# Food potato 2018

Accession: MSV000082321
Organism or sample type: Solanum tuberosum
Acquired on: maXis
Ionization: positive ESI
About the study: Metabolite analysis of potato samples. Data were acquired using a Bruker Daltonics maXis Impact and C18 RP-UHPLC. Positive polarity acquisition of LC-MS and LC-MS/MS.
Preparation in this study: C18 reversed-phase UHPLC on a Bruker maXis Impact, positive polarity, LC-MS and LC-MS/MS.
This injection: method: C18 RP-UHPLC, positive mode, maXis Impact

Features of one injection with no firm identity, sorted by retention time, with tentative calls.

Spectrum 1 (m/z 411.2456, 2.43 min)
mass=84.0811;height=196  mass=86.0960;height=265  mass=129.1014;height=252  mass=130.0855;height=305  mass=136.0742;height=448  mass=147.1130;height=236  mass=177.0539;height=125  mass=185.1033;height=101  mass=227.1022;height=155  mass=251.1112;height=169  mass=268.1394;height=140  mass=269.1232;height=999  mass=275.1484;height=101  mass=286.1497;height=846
Low-mass fragments fit 86.0960 C5H12N+, 84.0811 C5H10N+.

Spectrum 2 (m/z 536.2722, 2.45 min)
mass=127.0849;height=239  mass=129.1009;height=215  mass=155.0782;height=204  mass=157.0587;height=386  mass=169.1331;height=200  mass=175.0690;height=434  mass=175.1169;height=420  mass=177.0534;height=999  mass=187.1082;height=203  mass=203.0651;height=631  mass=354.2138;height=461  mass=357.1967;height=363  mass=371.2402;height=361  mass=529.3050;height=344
No annotation.

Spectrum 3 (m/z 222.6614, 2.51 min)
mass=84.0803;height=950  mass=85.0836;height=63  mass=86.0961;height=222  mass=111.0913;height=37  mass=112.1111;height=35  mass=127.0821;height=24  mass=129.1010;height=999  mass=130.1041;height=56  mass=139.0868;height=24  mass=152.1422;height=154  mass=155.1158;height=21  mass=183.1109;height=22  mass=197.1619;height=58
Not annotated.

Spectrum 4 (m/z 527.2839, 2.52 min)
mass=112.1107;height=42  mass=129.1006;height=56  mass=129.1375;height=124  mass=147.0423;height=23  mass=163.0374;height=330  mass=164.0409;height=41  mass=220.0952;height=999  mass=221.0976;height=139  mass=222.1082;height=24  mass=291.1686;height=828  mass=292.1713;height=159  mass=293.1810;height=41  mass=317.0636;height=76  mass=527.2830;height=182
[M+H]+ of C28H38N4O6; best candidate, uncertain: O=C(C=Cc1ccc(O)c(O)c1)NCCCNCCCCNCCCNC(=O)C=Cc1ccc(O)c(O)c1. Likely class: Cinnamic acids and derivatives.
Candidates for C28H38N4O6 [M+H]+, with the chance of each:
- O=C(C=Cc1ccc(O)c(O)c1)NCCCNCCCCNCCCNC(=O)C=Cc1ccc(O)c(O)c1, p=64%
- NCCCNCCCCN(CCCNC(=O)C=Cc1ccc(O)c(O)c1)C(=O)C=Cc1ccc(O)c(O)c1, p=4%
- NCCCN(CCCCN(CCCN)C(=O)C=Cc1ccc(O)c(O)c1)C(=O)C=Cc1ccc(O)c(O)c1, p=4%
- none of these, p=28%
Peaks:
- 112.1107 C7H14N+
- 129.1375 C7H17N2+
- 163.0374 C9H7O3+
- 220.0952 C12H14NO3+
- 291.1686 C16H23N2O3+
- 293.1810 C11H25N4O5+
- 527.2830 C28H39N4O6+ precursor

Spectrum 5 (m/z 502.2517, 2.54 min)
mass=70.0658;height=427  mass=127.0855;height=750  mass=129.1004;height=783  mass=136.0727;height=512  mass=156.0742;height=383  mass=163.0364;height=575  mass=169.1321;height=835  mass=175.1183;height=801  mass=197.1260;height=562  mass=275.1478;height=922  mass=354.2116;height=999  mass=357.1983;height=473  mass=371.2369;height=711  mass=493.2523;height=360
Low-mass fragments fit 70.0658 C4H8N+.

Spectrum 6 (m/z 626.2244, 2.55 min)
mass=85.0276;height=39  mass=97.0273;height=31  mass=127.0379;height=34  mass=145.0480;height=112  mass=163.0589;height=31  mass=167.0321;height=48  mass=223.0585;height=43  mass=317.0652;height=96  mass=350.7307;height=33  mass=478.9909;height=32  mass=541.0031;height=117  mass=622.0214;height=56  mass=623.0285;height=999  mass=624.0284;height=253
Best ion formula, uncertain: C25H40NO17+. Much of the strong signal is not assigned to this ion.

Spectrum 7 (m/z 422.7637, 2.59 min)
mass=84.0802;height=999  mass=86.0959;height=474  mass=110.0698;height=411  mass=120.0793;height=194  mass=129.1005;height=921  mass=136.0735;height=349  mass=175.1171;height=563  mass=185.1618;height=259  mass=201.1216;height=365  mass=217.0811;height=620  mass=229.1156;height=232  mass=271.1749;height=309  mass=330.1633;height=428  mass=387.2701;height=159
Low-mass fragments fit 86.0959 C5H12N+, 84.0802 C5H10N+.

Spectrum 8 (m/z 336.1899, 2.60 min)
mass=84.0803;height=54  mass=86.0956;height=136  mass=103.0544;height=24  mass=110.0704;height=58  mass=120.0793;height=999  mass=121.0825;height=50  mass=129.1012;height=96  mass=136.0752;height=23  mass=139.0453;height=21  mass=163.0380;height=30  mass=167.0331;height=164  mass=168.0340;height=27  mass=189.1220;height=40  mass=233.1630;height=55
Tentatively Phe-Ile-Gly, CCC(C)C(NC(=O)C(N)Cc1ccccc1)C(=O)NCC(=O)O or a related isomer (C17H25N3O4, [M+H]+).
Candidates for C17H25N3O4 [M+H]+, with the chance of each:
- Phe-Leu-Gly, CC(C)CC(NC(=O)C(N)Cc1ccccc1)C(=O)NCC(=O)O, p=11%
- Phe-Ile-Gly, CCC(C)C(NC(=O)C(N)Cc1ccccc1)C(=O)NCC(=O)O, p=10%
- none of these, p=79%
Peaks:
- 84.0803 C5H10N+
- 86.0956 C5H12N+
- 110.0704 C5H8N3+
- 167.0331 C8H7O4+
- 233.1630 C14H21N2O+

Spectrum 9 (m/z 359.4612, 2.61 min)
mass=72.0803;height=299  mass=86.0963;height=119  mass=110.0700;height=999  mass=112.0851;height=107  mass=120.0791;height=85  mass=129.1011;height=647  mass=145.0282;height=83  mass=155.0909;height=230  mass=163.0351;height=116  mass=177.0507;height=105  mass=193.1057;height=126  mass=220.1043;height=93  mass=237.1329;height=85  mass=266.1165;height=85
Low-mass fragments fit 86.0963 C5H12N+, 72.0803 C4H10N+.

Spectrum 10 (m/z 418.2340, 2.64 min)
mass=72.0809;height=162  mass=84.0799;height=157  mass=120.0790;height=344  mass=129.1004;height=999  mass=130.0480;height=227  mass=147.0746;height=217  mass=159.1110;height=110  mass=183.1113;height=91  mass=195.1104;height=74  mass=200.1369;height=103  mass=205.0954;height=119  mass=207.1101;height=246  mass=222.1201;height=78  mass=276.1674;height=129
Low-mass fragments fit 147.0746 C5H11N2O3+, 84.0799 C5H10N+, 72.0809 C4H10N+.

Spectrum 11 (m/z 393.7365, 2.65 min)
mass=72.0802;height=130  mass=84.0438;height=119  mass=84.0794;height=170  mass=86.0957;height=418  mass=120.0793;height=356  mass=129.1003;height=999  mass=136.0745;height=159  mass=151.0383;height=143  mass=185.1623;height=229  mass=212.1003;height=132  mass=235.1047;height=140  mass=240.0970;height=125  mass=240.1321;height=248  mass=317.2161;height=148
Low-mass fragments fit 86.0957 C5H12N+, 84.0794 C5H10N+, 72.0802 C4H10N+.

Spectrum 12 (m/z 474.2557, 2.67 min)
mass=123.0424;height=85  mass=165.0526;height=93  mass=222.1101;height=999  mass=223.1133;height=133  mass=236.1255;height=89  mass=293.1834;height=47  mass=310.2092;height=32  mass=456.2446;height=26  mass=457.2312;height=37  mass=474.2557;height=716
Likely Di-dihydrocaffeoyl spermidine, O=C(CCc1ccc(O)c(O)c1)NCCCCNCCCNC(=O)CCc1ccc(O)c(O)c1 (C25H35N3O6, [M+H]+).
Candidates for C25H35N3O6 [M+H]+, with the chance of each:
- Di-dihydrocaffeoyl spermidine, O=C(CCc1ccc(O)c(O)c1)NCCCCNCCCNC(=O)CCc1ccc(O)c(O)c1, p=80%
- NCCCCN(CCCNC(=O)CCc1ccc(O)c(O)c1)C(=O)CCc1ccc(O)c(O)c1, p=6%
- NCCCNCCCCN(C(=O)CCc1ccc(O)c(O)c1)C(=O)CCc1ccc(O)c(O)c1, p=3%
- NCCCN(CCCCNC(=O)CCc1ccc(O)c(O)c1)C(=O)CCc1ccc(O)c(O)c1, p=3%
- none of these, p=8%
Peaks:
- 222.1101 C12H16NO3+ (piece *CCCNC(=O)CCc1ccc(O)c(O)c1)
- 236.1255 C13H18NO3+ (piece *CCCCNC(=O)CCc1ccc(O)c(O)c1)
- 293.1834 C16H25N2O3+
- 474.2557 C25H36N3O6+ precursor

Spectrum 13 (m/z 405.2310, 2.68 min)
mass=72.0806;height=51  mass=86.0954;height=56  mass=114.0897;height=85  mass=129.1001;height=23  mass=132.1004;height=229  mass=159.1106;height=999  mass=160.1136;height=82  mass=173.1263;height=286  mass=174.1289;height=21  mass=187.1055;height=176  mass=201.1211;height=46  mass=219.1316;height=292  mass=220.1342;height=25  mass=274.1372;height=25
C17H33N4O7+; most likely C17H32N4O7 as [M+H]+. No structure assigned. Much of the strong signal is not assigned to this ion.

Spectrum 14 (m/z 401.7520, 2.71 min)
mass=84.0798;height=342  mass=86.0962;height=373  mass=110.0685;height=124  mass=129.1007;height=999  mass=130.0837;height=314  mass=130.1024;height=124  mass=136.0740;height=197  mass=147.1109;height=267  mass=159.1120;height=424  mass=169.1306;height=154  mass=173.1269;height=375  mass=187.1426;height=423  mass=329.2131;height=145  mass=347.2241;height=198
Low-mass fragments fit 147.1109 C6H15N2O2+, 86.0962 C5H12N+, 84.0798 C5H10N+.

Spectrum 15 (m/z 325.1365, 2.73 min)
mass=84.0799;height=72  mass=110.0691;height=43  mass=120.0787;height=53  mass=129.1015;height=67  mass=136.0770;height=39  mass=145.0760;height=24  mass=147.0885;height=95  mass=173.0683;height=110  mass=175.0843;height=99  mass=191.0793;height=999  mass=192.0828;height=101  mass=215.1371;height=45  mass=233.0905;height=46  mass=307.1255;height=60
Likely Quinoxalinedione + 2Methyl +, Cc1cc2[nH]c(=O)c(=O)n(CC(O)C(O)C(O)CO)c2cc1C (C15H20N2O6, [M+H]+). Likely class: Diazanaphthalenes.
Candidates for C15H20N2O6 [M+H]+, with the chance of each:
- Quinoxalinedione + 2Methyl +, Cc1cc2[nH]c(=O)c(=O)n(CC(O)C(O)C(O)CO)c2cc1C, p=73%
- Cc1cc2[nH]c(=O)c(=O)[nH]c2c(CC(O)C(O)C(O)CO)c1C, p=4%
- none of these, p=23%
Peaks:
- 84.0799 C5H10N+
- 175.0843 C10H11N2O+
- 191.0793 C10H11N2O2+ (piece *n1c(=O)c(=O)[nH]c2cc(C)c(C)cc21)
- 233.0905 C12H13N2O3+ (piece *C(O)Cn1c(=O)c(=O)[nH]c2cc(C)c(C)cc21)
- 307.1255 C15H19N2O5+ (H2O lost)

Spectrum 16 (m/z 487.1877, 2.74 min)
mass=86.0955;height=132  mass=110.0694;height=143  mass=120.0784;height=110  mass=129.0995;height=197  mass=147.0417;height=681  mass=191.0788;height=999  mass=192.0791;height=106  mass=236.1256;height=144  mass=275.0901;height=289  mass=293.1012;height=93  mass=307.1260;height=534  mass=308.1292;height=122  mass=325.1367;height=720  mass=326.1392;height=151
C21H31N2O11+; most likely C21H30N2O11 as [M+H]+. No structure assigned.
Peaks:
- 86.0955 C5H12N+
- 192.0791 C14H10N+
- 236.1256 C13H18NO3+
- 275.0901 C15H15O5+
- 293.1012 C15H17O6+
- 307.1260 C15H19N2O5+
- 325.1367 C15H21N2O6+

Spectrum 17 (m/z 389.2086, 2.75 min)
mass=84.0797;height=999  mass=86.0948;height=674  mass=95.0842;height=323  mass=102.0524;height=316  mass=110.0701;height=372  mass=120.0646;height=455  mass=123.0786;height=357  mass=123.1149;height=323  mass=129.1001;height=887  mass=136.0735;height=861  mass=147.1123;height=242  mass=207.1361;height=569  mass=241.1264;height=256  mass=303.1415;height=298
Low-mass fragments fit 120.0646 C4H10NO3+, 86.0948 C5H12N+, 84.0797 C5H10N+.

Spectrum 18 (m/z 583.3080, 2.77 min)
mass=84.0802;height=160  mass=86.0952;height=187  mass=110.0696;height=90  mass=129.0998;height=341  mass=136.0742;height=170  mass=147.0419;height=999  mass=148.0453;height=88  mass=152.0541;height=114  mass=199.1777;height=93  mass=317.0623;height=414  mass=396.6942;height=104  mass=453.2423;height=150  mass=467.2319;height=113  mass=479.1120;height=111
Low-mass fragments fit 86.0952 C5H12N+, 84.0802 C5H10N+.

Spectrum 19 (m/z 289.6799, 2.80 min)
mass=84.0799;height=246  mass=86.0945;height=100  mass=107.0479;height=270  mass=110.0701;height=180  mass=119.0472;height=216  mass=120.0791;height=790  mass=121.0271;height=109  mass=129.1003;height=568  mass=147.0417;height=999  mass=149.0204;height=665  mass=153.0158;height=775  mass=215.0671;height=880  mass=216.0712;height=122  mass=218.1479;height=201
Low-mass fragments fit 84.0799 C5H10N+.

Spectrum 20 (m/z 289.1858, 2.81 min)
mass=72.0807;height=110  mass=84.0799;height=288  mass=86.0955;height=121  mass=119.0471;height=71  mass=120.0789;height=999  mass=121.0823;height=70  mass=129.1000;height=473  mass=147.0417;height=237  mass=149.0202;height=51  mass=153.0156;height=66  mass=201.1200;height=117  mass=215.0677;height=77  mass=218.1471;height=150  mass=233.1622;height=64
Low-mass fragments fit 86.0955 C5H12N+, 84.0799 C5H10N+, 72.0807 C4H10N+.

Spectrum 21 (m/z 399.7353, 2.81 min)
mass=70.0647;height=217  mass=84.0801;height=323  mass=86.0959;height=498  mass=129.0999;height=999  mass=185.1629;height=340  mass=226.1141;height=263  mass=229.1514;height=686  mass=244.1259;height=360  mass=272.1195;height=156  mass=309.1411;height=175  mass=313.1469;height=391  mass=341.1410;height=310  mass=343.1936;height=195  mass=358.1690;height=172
Low-mass fragments fit 86.0959 C5H12N+, 84.0801 C5H10N+, 70.0647 C4H8N+.

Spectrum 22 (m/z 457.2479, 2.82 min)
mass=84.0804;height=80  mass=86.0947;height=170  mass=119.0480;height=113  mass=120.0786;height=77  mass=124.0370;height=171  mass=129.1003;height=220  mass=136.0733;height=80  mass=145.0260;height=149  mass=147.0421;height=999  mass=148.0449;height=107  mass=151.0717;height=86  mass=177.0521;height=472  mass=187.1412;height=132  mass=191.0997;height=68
Low-mass fragments fit 86.0947 C5H12N+, 84.0804 C5H10N+.

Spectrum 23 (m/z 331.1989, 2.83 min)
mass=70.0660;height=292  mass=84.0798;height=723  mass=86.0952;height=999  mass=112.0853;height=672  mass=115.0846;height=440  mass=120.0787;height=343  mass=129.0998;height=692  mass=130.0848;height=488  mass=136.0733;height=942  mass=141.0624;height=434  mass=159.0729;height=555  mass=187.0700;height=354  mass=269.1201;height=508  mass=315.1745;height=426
Best ion formula, uncertain: C14H27N4O5+. The call may need more than this one scan.
Peaks:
- 70.0660 C4H8N+
- 84.0798 C5H10N+
- 86.0952 C5H12N+
- 112.0853 C5H10N3+
- 130.0848 C6H12NO2+
- 187.0700 C7H11N2O4+

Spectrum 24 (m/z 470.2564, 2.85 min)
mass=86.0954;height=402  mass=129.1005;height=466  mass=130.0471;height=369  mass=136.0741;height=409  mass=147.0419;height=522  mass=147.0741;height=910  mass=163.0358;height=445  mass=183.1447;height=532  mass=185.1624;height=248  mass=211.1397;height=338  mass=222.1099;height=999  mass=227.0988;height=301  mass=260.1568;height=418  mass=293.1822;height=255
Best ion formula, uncertain: C20H40NO11+. The call may need more than this one scan.

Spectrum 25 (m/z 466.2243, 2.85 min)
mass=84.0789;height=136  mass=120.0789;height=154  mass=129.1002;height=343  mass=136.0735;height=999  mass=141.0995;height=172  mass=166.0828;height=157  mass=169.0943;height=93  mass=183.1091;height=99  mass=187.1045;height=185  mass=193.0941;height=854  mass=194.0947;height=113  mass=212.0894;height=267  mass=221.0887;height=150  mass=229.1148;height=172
C21H32N5O7+; most likely C21H31N5O7 as [M+H]+. No structure assigned. A better scan would help confirm this.
Peaks:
- 183.1091 C4H15N4O4+
- 229.1148 C5H17N4O6+

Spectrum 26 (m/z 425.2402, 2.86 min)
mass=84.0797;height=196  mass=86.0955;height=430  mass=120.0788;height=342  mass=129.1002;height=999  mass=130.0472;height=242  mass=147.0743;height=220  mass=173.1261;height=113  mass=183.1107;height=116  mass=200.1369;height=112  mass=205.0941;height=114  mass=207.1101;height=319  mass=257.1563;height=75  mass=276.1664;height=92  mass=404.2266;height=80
Low-mass fragments fit 86.0955 C5H12N+, 84.0797 C5H10N+.

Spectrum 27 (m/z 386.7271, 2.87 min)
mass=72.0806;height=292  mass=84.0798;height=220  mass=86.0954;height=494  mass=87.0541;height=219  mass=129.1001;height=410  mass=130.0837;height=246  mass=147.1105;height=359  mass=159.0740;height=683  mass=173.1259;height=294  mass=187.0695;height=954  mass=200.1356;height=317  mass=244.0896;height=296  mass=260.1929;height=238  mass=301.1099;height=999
Low-mass fragments fit 87.0541 C3H7N2O+, 86.0954 C5H12N+, 84.0798 C5H10N+, 72.0806 C4H10N+.

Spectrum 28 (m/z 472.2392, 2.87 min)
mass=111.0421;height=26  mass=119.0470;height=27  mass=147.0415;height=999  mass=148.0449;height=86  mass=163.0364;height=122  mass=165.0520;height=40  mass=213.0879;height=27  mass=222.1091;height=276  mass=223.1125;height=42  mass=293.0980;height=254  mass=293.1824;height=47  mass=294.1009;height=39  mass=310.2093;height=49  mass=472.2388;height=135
[M+H]+ of C25H33N3O6; best candidate, uncertain: O=C(C=Cc1ccc(O)c(O)c1)NCCCCNCCCNC(=O)CCc1ccc(O)c(O)c1.
Candidates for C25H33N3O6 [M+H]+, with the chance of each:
- O=C(C=Cc1ccc(O)c(O)c1)NCCCCNCCCNC(=O)CCc1ccc(O)c(O)c1, p=58%
- none of these, p=42%
Peaks:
- 310.2093 C16H28N3O3+
- 472.2388 C25H34N3O6+ precursor

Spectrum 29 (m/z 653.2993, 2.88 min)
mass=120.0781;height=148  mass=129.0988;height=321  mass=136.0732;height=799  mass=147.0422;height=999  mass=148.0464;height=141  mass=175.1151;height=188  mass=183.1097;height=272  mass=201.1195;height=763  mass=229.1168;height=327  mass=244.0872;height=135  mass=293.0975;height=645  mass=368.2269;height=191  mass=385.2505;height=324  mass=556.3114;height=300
No annotation.
